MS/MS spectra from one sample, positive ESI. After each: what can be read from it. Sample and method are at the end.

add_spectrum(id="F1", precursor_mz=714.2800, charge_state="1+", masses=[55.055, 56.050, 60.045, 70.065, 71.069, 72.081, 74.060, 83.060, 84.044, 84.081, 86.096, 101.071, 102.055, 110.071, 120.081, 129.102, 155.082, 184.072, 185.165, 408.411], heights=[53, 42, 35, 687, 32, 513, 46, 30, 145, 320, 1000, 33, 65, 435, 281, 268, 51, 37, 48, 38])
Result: By mass alone: 155.082 C7H11N2O2+, 129.102 C6H13N2O+, 120.081 C8H10N+, 110.071 C5H8N3+, 102.055 C4H8NO2+, 86.096 C5H12N+, 84.081 C5H10N+, 84.044 C4H6NO+, 72.081 C4H10N+, 70.065 C4H8N+, 55.055 C4H7+. Commonly read as 120.081 (phenylalanine immonium), 110.071 (histidine immonium), 84.081 (lysine or pipecolate immonium), though other structures fit. Candidate ion formulas, none certain: C42H40N3O8+ 0.09. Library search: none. Observed at 6.1 min.

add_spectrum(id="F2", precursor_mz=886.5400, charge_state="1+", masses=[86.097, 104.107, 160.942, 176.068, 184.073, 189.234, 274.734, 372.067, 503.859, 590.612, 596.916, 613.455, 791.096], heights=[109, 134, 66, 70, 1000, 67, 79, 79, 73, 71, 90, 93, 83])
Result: By mass alone: 104.107 C5H14NO+, 86.097 C5H12N+. Formula: undetermined. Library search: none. Observed at 6.9 min.

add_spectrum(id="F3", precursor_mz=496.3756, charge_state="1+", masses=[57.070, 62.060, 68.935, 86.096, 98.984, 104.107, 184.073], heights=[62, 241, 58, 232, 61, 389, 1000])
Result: Tentatively the lipid LPC O-17:0 (C25H54NO6P, [M+H]+). Observed at 7.6 min.
Peak formulas, by exact mass: 57.070 C4H9+ | 62.060 C2H8NO+ | 86.096 C5H12N+ | 98.984 H4O4P+ | 104.107 C5H14NO+ | 184.073 C5H15NO4P+

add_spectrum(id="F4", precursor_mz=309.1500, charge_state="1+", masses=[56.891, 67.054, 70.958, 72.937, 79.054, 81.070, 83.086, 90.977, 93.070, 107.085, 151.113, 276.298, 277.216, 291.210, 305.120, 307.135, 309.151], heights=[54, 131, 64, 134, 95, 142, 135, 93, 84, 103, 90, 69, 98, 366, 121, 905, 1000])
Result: By mass alone: 107.085 C8H11+, 93.070 C7H9+, 83.086 C6H11+, 81.070 C6H9+, 79.054 C6H7+, 67.054 C5H7+. Formula: undetermined. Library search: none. Observed at 7.7 min.

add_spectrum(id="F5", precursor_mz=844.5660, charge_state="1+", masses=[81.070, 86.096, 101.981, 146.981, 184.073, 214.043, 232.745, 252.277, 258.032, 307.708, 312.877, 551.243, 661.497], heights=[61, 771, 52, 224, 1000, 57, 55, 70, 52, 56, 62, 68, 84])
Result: By mass alone: 86.096 C5H12N+, 81.070 C6H9+. Formula: undetermined. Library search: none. Observed at 7.9 min.

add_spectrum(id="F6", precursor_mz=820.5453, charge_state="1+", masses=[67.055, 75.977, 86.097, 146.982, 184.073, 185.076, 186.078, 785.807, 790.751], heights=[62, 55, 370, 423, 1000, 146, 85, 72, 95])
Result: By mass alone: 86.097 C5H12N+, 67.055 C5H7+. Formula: undetermined. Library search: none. Observed at 8.5 min.

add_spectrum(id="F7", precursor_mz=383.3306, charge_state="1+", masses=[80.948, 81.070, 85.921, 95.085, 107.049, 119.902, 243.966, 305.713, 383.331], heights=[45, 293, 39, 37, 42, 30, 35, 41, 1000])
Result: Ion formula probably C27H43O+. This scan alone may not settle the call. Observed at 8.9 min.
Peak formulas, by exact mass: 81.070 C6H9+ | 95.085 C7H11+ | 107.049 C7H7O+ | 383.331 precursor
Structure candidates for C27H42O [M+H]+, most likely first: 3,5-cholestadien-7-one, CC(C)CCCC(C)C1CCC2C3C(=O)C=C4C=CCCC4(C)C3CCC12C: 0.23 | not listed: 0.77

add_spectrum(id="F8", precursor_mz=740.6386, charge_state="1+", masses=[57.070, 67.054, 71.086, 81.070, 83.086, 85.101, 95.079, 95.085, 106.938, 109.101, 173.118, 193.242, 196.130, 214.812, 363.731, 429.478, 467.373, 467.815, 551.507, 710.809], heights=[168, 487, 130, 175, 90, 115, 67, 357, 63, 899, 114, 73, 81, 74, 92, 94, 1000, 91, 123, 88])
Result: Ion formula probably C44H86NO7+. Observed at 10.6 min.
Peak formulas, by exact mass: 57.070 C4H9+ | 67.054 C5H7+ | 71.086 C5H11+ | 81.070 C6H9+ | 83.086 C6H11+ | 85.101 C6H13+ | 95.085 C7H11+ | 109.101 C8H13+ | 467.373 C28H51O5+

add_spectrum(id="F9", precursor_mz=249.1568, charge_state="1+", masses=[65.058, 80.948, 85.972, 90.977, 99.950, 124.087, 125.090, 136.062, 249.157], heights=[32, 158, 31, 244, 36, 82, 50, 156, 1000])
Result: By mass alone: 136.062 C5H6N5+. Commonly read as 136.062 (protonated adenine), though other structures fit. Formula: undetermined. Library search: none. Observed at 11.7 min.

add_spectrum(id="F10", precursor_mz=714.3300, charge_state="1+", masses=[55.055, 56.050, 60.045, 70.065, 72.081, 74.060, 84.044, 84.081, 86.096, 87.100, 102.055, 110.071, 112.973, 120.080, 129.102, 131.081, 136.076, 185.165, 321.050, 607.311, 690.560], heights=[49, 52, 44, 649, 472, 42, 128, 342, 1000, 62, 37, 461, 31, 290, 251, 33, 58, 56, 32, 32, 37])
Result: By mass alone: 136.076 C8H10NO+, 129.102 C6H13N2O+, 120.080 C8H10N+, 110.071 C5H8N3+, 86.096 C5H12N+, 84.081 C5H10N+, 84.044 C4H6NO+, 72.081 C4H10N+, 70.065 C4H8N+, 56.050 C3H6N+. Commonly read as 120.080 (phenylalanine immonium), 110.071 (histidine immonium), 86.096 (leucine or isoleucine immonium), though other structures fit. Formula: undetermined. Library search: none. Observed at 12.1 min.

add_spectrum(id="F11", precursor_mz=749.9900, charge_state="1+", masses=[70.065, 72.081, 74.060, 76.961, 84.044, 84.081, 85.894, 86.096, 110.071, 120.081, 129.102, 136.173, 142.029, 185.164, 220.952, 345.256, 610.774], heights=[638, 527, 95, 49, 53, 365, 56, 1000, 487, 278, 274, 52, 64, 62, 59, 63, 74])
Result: By mass alone: 129.102 C6H13N2O+, 120.081 C8H10N+, 110.071 C5H8N3+, 86.096 C5H12N+, 84.081 C5H10N+, 84.044 C4H6NO+, 74.060 C3H8NO+, 72.081 C4H10N+, 70.065 C4H8N+. Commonly read as 120.081 (phenylalanine immonium), 110.071 (histidine immonium), 86.096 (leucine or isoleucine immonium), though other structures fit. Formula: undetermined. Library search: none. Observed at 12.1 min.

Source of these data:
Organism or sample type: Mus musculus
Acquired on: Q Exactive
Preparation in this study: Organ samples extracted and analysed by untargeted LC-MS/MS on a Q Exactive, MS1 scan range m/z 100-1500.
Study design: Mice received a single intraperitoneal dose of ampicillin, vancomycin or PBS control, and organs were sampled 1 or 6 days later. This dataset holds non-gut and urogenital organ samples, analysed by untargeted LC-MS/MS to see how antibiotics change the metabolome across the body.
Sex: female
Material: blood
Title: ABX 3D Mouse Plates 22-28
Keywords: 3DMouse
